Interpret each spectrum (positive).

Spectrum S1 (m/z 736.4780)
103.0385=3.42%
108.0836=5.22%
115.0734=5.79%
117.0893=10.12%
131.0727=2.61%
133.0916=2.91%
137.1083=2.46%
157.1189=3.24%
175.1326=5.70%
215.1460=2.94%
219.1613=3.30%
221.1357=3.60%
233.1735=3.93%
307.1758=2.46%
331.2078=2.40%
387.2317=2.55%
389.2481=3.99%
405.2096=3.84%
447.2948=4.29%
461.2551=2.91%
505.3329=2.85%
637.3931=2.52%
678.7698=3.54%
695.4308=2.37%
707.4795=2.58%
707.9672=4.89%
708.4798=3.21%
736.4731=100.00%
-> Mass differences fit CO to 708.4798. Fragments with one fitting formula: 103.0385 C4H7O3+. Formula: undetermined. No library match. Eluted at 8.3 min.

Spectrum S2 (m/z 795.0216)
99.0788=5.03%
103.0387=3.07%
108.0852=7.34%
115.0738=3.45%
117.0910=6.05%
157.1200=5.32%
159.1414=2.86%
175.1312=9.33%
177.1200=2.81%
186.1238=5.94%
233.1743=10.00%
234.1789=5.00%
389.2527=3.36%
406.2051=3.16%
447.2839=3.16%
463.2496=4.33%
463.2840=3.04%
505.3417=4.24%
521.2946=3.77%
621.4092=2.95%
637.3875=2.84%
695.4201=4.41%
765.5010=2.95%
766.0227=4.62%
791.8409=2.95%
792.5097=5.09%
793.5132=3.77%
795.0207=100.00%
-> Fragments with one fitting formula: 103.0387 C4H7O3+. Formula: undetermined. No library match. Eluted at 8.6 min.

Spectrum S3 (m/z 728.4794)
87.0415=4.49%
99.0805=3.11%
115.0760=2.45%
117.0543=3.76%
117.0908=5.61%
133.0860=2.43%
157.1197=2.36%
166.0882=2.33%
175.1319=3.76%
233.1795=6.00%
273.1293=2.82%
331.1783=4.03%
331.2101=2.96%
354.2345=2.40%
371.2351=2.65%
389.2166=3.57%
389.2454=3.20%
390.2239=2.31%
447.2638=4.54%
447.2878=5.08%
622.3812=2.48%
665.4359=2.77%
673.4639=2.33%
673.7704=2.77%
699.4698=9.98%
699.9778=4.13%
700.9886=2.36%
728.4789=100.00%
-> Fragments with one fitting formula: 117.0543 C5H9O3+, 115.0760 C6H11O2+. Formula: undetermined. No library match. Eluted at 8.8 min.

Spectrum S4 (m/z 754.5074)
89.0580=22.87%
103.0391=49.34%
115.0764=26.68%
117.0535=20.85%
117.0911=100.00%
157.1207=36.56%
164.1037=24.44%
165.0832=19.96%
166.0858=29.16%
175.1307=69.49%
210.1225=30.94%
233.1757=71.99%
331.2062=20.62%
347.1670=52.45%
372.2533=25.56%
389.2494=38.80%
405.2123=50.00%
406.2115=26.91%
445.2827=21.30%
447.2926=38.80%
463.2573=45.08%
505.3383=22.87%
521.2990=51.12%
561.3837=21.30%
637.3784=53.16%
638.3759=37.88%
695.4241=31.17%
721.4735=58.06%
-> Fragments with one fitting formula: 117.0535 C5H9O3+, 115.0764 C6H11O2+, 103.0391 C4H7O3+. Formula: undetermined. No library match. Eluted at 8.5 min.

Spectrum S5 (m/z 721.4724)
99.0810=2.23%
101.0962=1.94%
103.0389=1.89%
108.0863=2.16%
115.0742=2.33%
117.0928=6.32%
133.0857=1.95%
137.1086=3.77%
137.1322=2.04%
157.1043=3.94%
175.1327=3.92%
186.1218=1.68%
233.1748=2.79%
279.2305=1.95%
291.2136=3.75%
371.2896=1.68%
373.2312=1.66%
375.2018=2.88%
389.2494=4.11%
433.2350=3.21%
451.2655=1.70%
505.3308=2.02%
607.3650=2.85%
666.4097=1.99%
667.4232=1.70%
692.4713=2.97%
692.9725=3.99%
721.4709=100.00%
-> Fragments with one fitting formula: 137.1322 C10H17+, 103.0389 C4H7O3+, 99.0810 C6H11O+. Formula: undetermined. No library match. Eluted at 8.5 min.

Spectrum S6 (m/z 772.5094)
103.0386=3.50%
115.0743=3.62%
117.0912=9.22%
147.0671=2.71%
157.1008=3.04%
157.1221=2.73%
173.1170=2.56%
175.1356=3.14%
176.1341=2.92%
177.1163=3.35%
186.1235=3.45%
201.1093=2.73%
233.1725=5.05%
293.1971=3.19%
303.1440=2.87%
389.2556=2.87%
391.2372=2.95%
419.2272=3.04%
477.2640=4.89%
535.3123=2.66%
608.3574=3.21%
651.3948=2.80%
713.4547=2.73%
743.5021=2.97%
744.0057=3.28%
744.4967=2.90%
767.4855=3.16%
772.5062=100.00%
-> Fragments with one fitting formula: 157.1008 C12H13+, 103.0386 C4H7O3+. Formula: undetermined. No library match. Eluted at 8.7 min.

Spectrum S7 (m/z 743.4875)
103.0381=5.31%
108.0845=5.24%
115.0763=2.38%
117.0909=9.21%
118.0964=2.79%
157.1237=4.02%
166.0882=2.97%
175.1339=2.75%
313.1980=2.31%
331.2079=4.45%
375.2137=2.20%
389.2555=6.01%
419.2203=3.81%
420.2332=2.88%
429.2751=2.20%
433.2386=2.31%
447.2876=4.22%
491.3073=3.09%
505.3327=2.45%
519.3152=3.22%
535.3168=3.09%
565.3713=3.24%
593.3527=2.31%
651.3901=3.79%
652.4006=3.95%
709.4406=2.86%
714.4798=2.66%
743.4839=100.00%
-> Fragments with one fitting formula: 115.0763 C6H11O2+, 103.0381 C4H7O3+. Formula: undetermined. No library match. Eluted at 8.5 min.

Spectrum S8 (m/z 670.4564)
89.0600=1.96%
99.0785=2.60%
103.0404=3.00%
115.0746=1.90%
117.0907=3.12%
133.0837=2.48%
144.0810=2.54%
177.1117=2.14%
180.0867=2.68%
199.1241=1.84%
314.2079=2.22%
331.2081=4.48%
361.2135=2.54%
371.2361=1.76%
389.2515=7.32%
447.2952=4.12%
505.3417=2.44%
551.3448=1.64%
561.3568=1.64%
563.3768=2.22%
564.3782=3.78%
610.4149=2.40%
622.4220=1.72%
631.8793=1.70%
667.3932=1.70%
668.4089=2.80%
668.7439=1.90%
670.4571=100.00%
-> Fragments with one fitting formula: 144.0810 C10H10N+, 89.0600 C4H9O2+. Formula: undetermined. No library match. Eluted at 8.7 min.

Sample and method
Organism: Mus musculus
Instrument: maXis
Study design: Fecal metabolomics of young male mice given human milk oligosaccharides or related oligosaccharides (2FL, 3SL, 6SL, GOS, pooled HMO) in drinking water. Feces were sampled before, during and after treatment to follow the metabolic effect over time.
Material: feces
Treatment: drinking water only (control)
Method: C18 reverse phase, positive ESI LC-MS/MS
Time: day after treatment: d17
Treatment stage: Post-treatment
Keywords: Metabolomics
